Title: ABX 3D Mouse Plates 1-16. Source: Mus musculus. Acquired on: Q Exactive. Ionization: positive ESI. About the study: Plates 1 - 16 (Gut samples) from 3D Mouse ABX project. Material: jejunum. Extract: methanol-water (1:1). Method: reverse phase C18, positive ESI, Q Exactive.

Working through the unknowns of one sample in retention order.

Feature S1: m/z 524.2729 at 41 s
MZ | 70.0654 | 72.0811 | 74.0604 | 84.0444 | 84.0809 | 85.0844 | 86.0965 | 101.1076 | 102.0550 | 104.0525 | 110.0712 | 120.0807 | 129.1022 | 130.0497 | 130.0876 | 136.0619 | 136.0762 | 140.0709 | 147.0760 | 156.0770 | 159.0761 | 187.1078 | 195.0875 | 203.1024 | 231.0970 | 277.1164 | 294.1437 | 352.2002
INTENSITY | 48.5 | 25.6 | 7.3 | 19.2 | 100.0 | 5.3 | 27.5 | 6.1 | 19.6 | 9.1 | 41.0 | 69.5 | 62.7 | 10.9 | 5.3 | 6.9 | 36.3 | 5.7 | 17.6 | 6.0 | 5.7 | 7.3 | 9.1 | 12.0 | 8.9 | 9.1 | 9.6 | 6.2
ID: By mass alone: 159.0761 C6H11N2O3+, 147.0760 C5H11N2O3+, 140.0709 C7H10NO2+, 136.0762 C8H10NO+, 136.0619 C5H6N5+, 130.0497 C5H8NO3+, 120.0807 C8H10N+, 110.0712 C5H8N3+, 102.0550 C4H8NO2+, 101.1076 C5H13N2+, 86.0965 C5H12N+, 84.0809 C5H10N+, 84.0444 C4H6NO+, 74.0604 C3H8NO+, 72.0811 C4H10N+, 70.0654 C4H8N+.

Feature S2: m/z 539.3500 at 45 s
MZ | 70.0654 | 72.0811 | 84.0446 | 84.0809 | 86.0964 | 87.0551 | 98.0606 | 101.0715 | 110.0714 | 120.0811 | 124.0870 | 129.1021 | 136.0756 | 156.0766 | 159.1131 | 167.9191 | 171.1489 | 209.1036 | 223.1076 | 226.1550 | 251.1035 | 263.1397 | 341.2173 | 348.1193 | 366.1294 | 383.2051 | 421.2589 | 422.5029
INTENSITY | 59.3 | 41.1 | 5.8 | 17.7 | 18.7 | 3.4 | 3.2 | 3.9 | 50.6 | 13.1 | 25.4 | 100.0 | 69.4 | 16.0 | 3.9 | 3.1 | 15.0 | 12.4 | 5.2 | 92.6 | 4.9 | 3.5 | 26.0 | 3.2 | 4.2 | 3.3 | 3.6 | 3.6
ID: By mass alone: 156.0766 C6H10N3O2+, 136.0756 C8H10NO+, 124.0870 C6H10N3+, 120.0811 C8H10N+, 110.0714 C5H8N3+, 86.0964 C5H12N+, 84.0809 C5H10N+, 84.0446 C4H6NO+, 72.0811 C4H10N+, 70.0654 C4H8N+.

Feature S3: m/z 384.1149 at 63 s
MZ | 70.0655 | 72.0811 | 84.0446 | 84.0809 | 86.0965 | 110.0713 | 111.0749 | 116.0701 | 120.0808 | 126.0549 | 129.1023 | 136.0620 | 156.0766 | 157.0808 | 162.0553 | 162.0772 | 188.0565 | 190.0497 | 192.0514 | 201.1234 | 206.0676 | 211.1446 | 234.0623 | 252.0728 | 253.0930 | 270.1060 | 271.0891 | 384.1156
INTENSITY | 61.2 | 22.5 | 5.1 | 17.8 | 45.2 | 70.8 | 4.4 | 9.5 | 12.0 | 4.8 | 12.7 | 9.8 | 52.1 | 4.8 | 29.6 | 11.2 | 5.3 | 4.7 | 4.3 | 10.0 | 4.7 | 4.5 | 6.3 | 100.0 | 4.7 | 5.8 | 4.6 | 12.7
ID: Likely S-N6-succinyladenosine, O=C(O)CC(Nc1ncnc2c1ncn2C1OC(CO)C(O)C1O)C(=O)O (C14H17N5O8, [M+H]+). Likely class: Purine nucleosides.
Assigned peaks: 70.0655 C4H8N+; 72.0811 C4H10N+; 84.0446 C4H6NO+; 84.0809 C5H10N+; 86.0965 C5H12N+; 110.0713 C5H8N3+; 116.0701 C5H10NO2+; 120.0808 C8H10N+; 126.0549 C6H8NO2+; 136.0620 C5H6N5+ protonated adenine; 156.0766 C6H10N3O2+; 162.0553 C9H8NO2+; 162.0772 C7H8N5+; 188.0565 C8H6N5O+; 190.0497 C10H8NO3+; 192.0514 C7H6N5O2+; 206.0676 C8H8N5O2+; 234.0623 C9H8N5O3+; 252.0728 C9H10N5O4+ from *n1cnc2c(NC(CC(=O)O)C(=O)O)ncnc21; 384.1156 C14H18N5O8+ (precursor)
Structure candidates for C14H17N5O8 [M+H]+, most likely first: S-N6-succinyladenosine, O=C(O)CC(Nc1ncnc2c1ncn2C1OC(CO)C(O)C1O)C(=O)O 0.87; something else 0.13

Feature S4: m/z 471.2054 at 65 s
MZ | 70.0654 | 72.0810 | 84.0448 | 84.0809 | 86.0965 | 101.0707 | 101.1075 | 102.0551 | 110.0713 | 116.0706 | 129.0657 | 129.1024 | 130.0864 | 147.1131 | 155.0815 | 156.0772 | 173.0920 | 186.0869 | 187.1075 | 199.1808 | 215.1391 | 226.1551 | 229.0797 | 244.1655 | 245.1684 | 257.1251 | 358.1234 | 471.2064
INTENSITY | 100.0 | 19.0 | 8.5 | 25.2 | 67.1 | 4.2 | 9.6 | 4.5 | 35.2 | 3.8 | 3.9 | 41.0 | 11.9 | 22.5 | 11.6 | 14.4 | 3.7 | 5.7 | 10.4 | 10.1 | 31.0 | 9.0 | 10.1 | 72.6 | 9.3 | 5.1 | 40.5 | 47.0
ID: Best ion formula, uncertain: C18H32N4NaO9+. This ion alone may not settle the call.
Assigned peaks: 70.0654 C4H8N+; 72.0810 C4H10N+; 84.0448 C4H6NO+; 84.0809 C5H10N+; 86.0965 C5H12N+; 101.0707 C4H9N2O+; 101.1075 C5H13N2+; 102.0551 C4H8NO2+; 110.0713 C5H8N3+; 130.0864 C6H12NO2+; 147.1131 C6H15N2O2+; 155.0815 C7H11N2O2+; 156.0772 C6H10N3O2+; 186.0869 C7H12N3O3+; 187.1075 C8H15N2O3+; 199.1808 C11H23N2O+; 215.1391 C10H19N2O3+; 226.1551 C11H20N3O2+; 229.0797 C7H14N2NaO5+; 244.1655 C11H22N3O3+; 471.2064 C18H32N4NaO9+ (precursor)

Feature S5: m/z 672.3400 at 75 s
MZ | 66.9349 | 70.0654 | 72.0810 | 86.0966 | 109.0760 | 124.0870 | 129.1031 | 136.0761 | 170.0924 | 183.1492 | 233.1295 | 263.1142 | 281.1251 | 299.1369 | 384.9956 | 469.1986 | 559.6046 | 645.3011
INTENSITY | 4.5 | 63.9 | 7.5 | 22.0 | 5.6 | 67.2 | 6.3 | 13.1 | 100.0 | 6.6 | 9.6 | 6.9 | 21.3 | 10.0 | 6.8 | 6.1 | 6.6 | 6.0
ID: By mass alone: 170.0924 C7H12N3O2+, 136.0761 C8H10NO+, 124.0870 C6H10N3+, 109.0760 C6H9N2+, 86.0966 C5H12N+, 72.0810 C4H10N+, 70.0654 C4H8N+.

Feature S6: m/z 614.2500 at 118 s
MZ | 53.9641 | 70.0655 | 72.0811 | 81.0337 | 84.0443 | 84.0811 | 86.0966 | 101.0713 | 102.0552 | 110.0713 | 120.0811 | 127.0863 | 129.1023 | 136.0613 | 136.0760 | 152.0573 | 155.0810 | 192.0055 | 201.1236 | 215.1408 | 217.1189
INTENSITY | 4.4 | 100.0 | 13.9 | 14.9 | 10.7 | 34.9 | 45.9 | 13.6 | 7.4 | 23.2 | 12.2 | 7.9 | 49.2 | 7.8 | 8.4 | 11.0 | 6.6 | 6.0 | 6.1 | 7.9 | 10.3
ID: By mass alone: 136.0760 C8H10NO+, 120.0811 C8H10N+, 110.0713 C5H8N3+, 102.0552 C4H8NO2+, 101.0713 C4H9N2O+, 86.0966 C5H12N+, 84.0811 C5H10N+, 84.0443 C4H6NO+, 81.0337 C5H5O+, 72.0811 C4H10N+, 70.0655 C4H8N+.

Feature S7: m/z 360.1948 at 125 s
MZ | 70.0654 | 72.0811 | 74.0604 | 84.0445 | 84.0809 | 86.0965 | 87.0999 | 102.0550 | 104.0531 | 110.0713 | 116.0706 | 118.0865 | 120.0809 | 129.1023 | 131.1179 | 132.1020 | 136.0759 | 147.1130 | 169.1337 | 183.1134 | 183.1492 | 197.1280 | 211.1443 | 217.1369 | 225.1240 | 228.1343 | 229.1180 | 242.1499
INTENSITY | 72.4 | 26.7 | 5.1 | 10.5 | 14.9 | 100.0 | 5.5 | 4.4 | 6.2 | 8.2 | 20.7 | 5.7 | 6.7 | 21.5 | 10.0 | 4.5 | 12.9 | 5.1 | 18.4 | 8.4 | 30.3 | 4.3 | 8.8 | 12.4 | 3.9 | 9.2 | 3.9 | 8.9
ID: Ion C16H30N3O4S+, likely [M+H]+ of C16H29N3O4S; structure open. This scan alone may not settle the call.
Assigned peaks: 70.0654 C4H8N+; 72.0811 C4H10N+; 74.0604 C3H8NO+; 84.0445 C4H6NO+; 84.0809 C5H10N+; 86.0965 C5H12N+; 102.0550 C4H8NO2+; 104.0531 C4H10NS+; 110.0713 C5H8N3+; 116.0706 C5H10NO2+; 118.0865 C5H12NO2+; 120.0809 C8H10N+; 131.1179 C6H15N2O+; 132.1020 C6H14NO2+; 136.0759 C8H10NO+; 147.1130 C6H15N2O2+; 169.1337 C9H17N2O+; 183.1134 C9H15N2O2+; 183.1492 C10H19N2O+; 197.1280 C10H17N2O2+; 211.1443 C11H19N2O2+; 217.1369 C10H21N2OS+; 228.1343 C10H18N3O3+; 242.1499 C11H20N3O3+

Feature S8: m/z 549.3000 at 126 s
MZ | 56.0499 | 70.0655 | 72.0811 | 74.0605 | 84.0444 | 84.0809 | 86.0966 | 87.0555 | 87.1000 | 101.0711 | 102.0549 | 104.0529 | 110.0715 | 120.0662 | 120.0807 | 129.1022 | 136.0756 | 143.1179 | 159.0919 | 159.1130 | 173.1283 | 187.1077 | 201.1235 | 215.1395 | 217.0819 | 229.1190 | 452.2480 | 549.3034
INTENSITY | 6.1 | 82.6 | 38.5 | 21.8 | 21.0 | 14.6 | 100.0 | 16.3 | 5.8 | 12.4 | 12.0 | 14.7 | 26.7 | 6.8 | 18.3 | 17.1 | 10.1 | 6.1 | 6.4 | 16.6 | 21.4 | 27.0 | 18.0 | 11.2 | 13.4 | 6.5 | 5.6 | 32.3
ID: Ion C24H42N6NaO7+, likely [M+Na]+ of C24H42N6O7; structure open. This ion alone may not settle the call.
Assigned peaks: 56.0499 C3H6N+; 70.0655 C4H8N+; 72.0811 C4H10N+; 74.0605 C3H8NO+; 84.0444 C4H6NO+; 84.0809 C5H10N+; 86.0966 C5H12N+; 87.0555 C3H7N2O+; 101.0711 C4H9N2O+; 102.0549 C4H8NO2+; 110.0715 C5H8N3+; 120.0662 C4H10NO3+; 120.0807 C8H10N+; 136.0756 C8H10NO+; 143.1179 C7H15N2O+; 159.0919 C10H11N2+; 159.1130 C7H15N2O2+; 173.1283 C8H17N2O2+; 187.1077 C8H15N2O3+; 201.1235 C9H17N2O3+; 215.1395 C10H19N2O3+; 452.2480 C19H35N5NaO6+ (C5H7NO lost); 549.3034 C24H42N6NaO7+ (precursor)

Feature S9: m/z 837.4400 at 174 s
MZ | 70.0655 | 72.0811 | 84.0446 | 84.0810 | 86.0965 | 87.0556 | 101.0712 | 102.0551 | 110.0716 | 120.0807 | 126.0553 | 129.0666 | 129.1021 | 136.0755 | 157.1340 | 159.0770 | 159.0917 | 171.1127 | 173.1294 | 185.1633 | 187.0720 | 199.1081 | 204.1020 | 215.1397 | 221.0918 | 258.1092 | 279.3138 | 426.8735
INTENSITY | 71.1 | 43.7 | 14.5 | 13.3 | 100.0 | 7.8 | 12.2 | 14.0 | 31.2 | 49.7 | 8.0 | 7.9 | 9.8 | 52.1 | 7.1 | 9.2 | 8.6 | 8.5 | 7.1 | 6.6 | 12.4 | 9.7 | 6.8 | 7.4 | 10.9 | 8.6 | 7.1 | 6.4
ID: By mass alone: 171.1127 C8H15N2O2+, 159.0917 C10H11N2+, 157.1340 C8H17N2O+, 126.0553 C6H8NO2+, 120.0807 C8H10N+, 102.0551 C4H8NO2+, 101.0712 C4H9N2O+, 87.0556 C3H7N2O+, 86.0965 C5H12N+, 84.0810 C5H10N+, 84.0446 C4H6NO+, 72.0811 C4H10N+, 70.0655 C4H8N+.

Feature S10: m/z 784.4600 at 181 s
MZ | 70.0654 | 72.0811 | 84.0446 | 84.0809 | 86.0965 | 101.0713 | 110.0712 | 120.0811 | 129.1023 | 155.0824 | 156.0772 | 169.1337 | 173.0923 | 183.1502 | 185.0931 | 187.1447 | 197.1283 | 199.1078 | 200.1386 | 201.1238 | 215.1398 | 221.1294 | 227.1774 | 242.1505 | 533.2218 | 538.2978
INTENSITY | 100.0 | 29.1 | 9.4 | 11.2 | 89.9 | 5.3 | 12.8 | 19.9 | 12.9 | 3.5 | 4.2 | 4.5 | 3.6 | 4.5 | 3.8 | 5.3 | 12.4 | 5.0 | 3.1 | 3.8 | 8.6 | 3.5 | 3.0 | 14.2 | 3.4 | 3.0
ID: By mass alone: 120.0811 C8H10N+, 110.0712 C5H8N3+, 101.0713 C4H9N2O+, 86.0965 C5H12N+, 84.0809 C5H10N+, 84.0446 C4H6NO+, 72.0811 C4H10N+, 70.0654 C4H8N+.

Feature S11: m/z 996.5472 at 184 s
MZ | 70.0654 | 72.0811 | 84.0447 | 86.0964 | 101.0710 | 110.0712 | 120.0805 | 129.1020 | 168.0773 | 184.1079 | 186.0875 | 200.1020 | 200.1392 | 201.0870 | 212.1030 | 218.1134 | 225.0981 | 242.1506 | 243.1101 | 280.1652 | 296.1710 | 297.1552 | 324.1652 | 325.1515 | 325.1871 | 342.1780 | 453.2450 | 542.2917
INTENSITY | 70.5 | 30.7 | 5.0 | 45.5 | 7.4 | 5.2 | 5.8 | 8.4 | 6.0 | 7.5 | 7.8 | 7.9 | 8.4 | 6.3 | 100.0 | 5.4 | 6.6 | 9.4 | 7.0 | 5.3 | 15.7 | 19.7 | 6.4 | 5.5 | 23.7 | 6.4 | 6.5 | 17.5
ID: By mass alone: 120.0805 C8H10N+, 110.0712 C5H8N3+, 101.0710 C4H9N2O+, 86.0964 C5H12N+, 72.0811 C4H10N+, 70.0654 C4H8N+.

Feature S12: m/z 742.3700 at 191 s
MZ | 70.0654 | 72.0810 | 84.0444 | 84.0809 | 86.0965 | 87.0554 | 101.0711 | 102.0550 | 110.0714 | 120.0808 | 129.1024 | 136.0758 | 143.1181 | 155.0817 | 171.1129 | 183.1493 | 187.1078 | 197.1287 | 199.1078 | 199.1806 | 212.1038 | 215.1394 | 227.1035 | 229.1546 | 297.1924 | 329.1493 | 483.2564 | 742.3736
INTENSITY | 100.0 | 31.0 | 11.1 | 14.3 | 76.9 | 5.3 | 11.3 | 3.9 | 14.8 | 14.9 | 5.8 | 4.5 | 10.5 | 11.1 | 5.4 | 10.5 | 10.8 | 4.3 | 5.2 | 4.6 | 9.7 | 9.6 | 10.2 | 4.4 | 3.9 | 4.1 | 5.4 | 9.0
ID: Best ion formula, uncertain: C34H53N7NaO10+. This ion alone may not settle the call.
Assigned peaks: 70.0654 C4H8N+; 72.0810 C4H10N+; 84.0444 C4H6NO+; 84.0809 C5H10N+; 86.0965 C5H12N+; 87.0554 C3H7N2O+; 101.0711 C4H9N2O+; 110.0714 C5H8N3+; 120.0808 C8H10N+; 136.0758 C8H10NO+; 143.1181 C7H15N2O+; 155.0817 C7H11N2O2+; 171.1129 C8H15N2O2+; 183.1493 C10H19N2O+; 187.1078 C8H15N2O3+; 197.1287 C10H17N2O2+; 199.1078 C9H15N2O3+; 199.1806 C11H23N2O+; 215.1394 C10H19N2O3+; 229.1546 C11H21N2O3+; 742.3736 C34H53N7NaO10+ (precursor)

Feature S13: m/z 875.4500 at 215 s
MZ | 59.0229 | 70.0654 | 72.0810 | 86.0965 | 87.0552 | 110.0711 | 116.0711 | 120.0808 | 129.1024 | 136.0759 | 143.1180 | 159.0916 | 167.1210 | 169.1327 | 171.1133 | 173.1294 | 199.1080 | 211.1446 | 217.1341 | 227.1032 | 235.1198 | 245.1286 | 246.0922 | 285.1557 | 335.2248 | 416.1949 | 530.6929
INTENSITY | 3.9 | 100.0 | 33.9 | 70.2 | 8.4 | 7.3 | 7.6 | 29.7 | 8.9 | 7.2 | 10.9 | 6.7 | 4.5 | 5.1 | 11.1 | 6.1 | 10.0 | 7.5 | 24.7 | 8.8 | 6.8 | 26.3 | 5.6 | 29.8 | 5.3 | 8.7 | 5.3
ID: By mass alone: 159.0916 C10H11N2+, 143.1180 C7H15N2O+, 136.0759 C8H10NO+, 120.0808 C8H10N+, 116.0711 C5H10NO2+, 110.0711 C5H8N3+, 87.0552 C3H7N2O+, 86.0965 C5H12N+, 72.0810 C4H10N+, 70.0654 C4H8N+.

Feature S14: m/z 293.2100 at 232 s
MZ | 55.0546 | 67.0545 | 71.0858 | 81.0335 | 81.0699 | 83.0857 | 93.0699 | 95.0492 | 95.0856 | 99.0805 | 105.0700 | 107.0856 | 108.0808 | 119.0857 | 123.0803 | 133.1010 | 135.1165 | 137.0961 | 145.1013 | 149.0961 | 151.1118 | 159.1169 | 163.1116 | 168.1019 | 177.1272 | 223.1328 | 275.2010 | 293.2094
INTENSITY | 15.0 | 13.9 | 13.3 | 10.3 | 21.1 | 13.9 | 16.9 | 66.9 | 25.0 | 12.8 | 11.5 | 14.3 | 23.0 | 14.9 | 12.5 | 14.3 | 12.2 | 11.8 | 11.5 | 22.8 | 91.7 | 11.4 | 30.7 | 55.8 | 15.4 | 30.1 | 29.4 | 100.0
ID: By mass alone: 163.1116 C11H15O+, 159.1169 C12H15+, 151.1118 C10H15O+, 149.0961 C10H13O+, 145.1013 C11H13+, 137.0961 C9H13O+, 135.1165 C10H15+, 133.1010 C10H13+, 123.0803 C8H11O+, 119.0857 C9H11+, 107.0856 C8H11+, 105.0700 C8H9+, 99.0805 C6H11O+, 95.0856 C7H11+, 95.0492 C6H7O+, 93.0699 C7H9+, 83.0857 C6H11+, 81.0699 C6H9+, 81.0335 C5H5O+, 71.0858 C5H11+, 67.0545 C5H7+, 55.0546 C4H7+.

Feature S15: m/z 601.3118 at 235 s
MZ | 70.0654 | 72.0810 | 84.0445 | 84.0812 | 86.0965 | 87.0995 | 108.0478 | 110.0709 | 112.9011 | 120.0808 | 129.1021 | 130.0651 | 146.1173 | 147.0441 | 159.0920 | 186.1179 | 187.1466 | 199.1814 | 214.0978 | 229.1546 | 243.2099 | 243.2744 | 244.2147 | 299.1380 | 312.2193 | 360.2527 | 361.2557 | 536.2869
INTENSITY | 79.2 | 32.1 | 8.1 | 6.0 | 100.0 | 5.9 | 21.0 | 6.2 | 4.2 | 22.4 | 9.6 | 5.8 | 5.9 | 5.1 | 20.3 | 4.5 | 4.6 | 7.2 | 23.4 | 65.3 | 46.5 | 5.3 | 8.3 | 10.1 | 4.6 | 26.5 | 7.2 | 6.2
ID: By mass alone: 159.0920 C10H11N2+, 130.0651 C9H8N+, 120.0808 C8H10N+, 110.0709 C5H8N3+, 86.0965 C5H12N+, 84.0812 C5H10N+, 84.0445 C4H6NO+, 72.0810 C4H10N+, 70.0654 C4H8N+.
